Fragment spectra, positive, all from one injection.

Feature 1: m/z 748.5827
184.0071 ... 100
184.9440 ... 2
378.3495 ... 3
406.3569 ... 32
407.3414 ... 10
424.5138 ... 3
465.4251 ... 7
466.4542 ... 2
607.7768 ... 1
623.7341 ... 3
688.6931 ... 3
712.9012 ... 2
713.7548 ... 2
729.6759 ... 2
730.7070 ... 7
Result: Ion formula C41H83NO8P+; adduct and structure open. Class: Glycerophospholipids. A better scan would help confirm this. RT = 21.4 min

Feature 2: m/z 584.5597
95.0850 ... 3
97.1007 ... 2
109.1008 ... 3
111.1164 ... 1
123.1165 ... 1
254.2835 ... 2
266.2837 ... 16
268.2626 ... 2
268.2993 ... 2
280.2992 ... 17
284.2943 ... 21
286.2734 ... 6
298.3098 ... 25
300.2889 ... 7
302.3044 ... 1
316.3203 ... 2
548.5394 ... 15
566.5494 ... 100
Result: Precursor loses H2O to 566.5494, 2 H2O to 548.5394. A weak lead: Cer 36:0;O3, C36H73NO4, [M+H]+. RT = 21.2 min

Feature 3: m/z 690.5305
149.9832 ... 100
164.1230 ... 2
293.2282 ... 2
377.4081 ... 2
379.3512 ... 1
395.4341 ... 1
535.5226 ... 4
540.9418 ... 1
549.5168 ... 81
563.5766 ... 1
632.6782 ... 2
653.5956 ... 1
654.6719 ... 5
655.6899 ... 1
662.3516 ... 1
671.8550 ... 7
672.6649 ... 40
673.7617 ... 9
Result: Reads as inorganic or metal-containing ion. RT = 21.1 min

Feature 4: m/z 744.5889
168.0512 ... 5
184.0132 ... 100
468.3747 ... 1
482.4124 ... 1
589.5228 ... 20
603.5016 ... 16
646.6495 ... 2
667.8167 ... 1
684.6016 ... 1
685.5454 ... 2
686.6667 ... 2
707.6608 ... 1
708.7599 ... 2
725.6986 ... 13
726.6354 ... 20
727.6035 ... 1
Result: Tentative composition C42H83NO7P+. A better scan would help confirm this. RT = 21.1 min

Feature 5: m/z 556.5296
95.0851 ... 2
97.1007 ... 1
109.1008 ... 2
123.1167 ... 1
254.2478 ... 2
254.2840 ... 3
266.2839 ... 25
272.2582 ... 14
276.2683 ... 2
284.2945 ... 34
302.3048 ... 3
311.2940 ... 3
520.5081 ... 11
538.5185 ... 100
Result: Precursor loses H2O to 538.5185, 2 H2O to 520.5081. Fragment formulas: 538.5185 C34H68NO3+, 520.5081 C34H66NO2+, 284.2945 C18H38NO+, 272.2582 C16H34NO2+, 266.2839 C18H36N+. Likely the lipid Cer 34:0;O3 (C34H69NO4, [M+H]+). RT = 21.1 min

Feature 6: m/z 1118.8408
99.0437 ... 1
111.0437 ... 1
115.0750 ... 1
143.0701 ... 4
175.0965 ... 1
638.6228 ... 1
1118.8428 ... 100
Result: Fragments with one fitting formula: 143.0701 C7H11O3+, 115.0750 C6H11O2+, 111.0437 C6H7O2+, 99.0437 C5H7O2+. Formula: undetermined. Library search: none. RT = 21.2 min

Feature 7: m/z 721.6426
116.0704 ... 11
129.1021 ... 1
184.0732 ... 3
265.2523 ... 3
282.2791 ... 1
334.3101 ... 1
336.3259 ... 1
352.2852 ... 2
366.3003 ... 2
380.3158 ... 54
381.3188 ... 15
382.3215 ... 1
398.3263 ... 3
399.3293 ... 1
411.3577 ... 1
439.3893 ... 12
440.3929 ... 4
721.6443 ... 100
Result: Fragments with one fitting formula: 116.0704 C5H10NO2+. Ranked ion formulas (unconfirmed): C44H85N2O5+ 0.75. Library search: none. RT = 21.2 min

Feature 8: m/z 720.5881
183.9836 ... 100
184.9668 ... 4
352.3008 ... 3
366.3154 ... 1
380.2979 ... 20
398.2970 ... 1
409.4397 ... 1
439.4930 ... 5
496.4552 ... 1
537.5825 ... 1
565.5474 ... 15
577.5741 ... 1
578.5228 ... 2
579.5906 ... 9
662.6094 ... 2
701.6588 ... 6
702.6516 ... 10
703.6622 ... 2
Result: Tentative composition C40H83NO7P+. Much of the strong signal is not assigned to this ion. RT = 21.1 min

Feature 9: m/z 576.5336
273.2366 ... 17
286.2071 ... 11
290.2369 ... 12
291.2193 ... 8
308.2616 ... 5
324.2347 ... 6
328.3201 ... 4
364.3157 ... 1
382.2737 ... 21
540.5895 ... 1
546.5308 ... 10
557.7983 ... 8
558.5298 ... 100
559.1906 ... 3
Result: Ion formula C37H70NO3+; adduct and structure open. A better scan would help confirm this. RT = 21.3 min

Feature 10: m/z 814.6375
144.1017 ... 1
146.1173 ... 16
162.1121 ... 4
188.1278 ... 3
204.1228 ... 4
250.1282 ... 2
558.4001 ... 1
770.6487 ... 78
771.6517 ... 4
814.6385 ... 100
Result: Precursor loses CO2 to 770.6487. Fragments with one fitting formula: 146.1173 C7H16NO2+. Formula: undetermined. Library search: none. RT = 20.8 min

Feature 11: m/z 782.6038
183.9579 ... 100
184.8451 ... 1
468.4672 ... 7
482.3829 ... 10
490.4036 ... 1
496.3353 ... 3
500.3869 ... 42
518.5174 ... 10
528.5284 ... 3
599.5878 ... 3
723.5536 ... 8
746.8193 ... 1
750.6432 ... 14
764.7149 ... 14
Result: Tentative composition C45H85NO7P+. Much of the strong signal is not assigned to this ion. RT = 21.1 min

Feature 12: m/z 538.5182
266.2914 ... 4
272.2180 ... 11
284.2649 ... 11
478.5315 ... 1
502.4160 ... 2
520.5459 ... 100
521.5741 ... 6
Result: Ion formula C34H68NO3+; adduct and structure open. A better scan would help confirm this. Much of the strong signal is not assigned to this ion. RT = 21.3 min

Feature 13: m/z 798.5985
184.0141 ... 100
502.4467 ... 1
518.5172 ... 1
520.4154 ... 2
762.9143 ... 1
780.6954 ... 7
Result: Tentative composition C45H85NO8P+. A better scan would help confirm this. RT = 21.1 min

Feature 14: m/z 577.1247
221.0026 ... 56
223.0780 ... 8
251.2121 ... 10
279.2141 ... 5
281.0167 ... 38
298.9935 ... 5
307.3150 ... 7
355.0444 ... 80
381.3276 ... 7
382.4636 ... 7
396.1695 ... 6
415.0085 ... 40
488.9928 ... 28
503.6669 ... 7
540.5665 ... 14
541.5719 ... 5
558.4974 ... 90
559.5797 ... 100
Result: Reads as siloxane background ion. A better scan would help confirm this. RT = 20.8 min

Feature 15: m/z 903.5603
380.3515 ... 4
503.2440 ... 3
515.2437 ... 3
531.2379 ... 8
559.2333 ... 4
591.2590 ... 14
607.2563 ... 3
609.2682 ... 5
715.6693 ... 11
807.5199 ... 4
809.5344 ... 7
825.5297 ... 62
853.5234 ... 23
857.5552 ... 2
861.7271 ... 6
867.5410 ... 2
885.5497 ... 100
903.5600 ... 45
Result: Precursor loses H2O to 885.5497. Fragment formulas: 885.5497 C55H73N4O6+, 825.5297 C53H69N4O4+. Ion C55H75N4O7+, likely [M+H]+ of C55H74N4O7; structure open. Class: Tetrapyrroles and derivatives. RT = 21.1 min

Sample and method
Source given for the study: soil microbial community
Acquired on: LTQ Orbitrap Velos Pro
Study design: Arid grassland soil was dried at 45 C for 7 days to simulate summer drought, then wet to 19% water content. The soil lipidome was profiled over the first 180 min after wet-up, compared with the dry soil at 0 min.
Material: arid grassland soil
Time: 0 min after wet-up
Method: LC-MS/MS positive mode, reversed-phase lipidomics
Treatment: dry soil, no rewetting
Title: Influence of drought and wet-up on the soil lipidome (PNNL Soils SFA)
